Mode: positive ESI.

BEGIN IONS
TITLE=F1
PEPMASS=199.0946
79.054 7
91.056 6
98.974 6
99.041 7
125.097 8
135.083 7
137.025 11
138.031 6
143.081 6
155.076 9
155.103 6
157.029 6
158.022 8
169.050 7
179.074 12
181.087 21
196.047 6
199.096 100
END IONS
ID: Best ion formula, uncertain: C8H16NaO4+. A better scan would help confirm this. It comes off at 0.5 min.

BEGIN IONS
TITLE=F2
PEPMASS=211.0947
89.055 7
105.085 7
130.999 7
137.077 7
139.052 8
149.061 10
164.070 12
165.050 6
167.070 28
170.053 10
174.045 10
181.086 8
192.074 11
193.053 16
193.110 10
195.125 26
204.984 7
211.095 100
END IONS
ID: Best ion formula, uncertain: C9H16NaO4+. A better scan would help confirm this. It comes off at 0.5 min.

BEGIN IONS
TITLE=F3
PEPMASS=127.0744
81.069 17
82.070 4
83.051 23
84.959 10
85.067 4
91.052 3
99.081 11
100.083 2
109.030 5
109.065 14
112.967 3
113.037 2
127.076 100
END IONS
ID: C7H11O2+; most likely C7H10O2 as [M+H]+. No structure assigned. It comes off at 0.5 min.

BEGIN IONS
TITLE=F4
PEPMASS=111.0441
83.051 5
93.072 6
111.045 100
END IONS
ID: Best ion formula, uncertain: C6H7O2+. A better scan would help confirm this. It comes off at 0.5 min.

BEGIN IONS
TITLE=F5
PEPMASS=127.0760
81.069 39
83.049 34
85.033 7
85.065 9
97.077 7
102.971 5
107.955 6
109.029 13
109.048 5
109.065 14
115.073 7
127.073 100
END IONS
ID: Losses from the precursor: H2O to 109.065, C2H2O to 85.065. By mass alone: 109.065 C7H9O+, 85.065 C5H9O+. It comes off at 0.6 min.

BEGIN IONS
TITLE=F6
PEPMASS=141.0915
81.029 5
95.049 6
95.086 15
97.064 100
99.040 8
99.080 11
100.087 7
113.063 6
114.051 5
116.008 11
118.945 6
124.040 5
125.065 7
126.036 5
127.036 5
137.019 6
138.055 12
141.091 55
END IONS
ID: The ion is C8H13O2+. A better scan would help confirm this. It comes off at 0.6 min.
Annotated peaks: m/z 141.091 C8H13O2+ precursor; m/z 99.080 C6H11O+ (loss of C2H2O); m/z 97.064 C6H9O+ (loss of C2H4O); m/z 95.086 C7H11+ (loss of CH2O2); m/z 95.049 C6H7O+ (loss of C2H6O)

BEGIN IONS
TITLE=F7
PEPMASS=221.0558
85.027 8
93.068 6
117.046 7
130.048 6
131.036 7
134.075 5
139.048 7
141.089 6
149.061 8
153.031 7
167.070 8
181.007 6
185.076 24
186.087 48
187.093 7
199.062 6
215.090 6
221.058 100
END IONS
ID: Losses from the precursor: HPO3 to 141.089. It comes off at 0.7 min.

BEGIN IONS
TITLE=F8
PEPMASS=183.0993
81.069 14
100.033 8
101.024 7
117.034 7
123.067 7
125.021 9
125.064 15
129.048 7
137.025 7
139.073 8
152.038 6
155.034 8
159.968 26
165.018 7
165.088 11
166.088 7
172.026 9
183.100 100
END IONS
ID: Likely inorganic or metal-containing ion. A better scan would help confirm this. It comes off at 0.7 min.
